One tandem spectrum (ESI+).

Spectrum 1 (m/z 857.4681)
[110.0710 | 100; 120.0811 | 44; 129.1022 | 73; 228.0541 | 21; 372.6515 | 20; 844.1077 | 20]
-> Small ions: 129.1022 C6H13N2O+, 120.0811 C8H10N+, 110.0710 C5H8N3+. Commonly read as 120.0811 (phenylalanine immonium), 110.0710 (histidine immonium), though other structures fit. No formula scored well. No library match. The spectrum may be mixed. Retention 15.0 min. Energy setting: 50.

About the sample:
MS platform: Thermo Orbitrap Exploris 240
Run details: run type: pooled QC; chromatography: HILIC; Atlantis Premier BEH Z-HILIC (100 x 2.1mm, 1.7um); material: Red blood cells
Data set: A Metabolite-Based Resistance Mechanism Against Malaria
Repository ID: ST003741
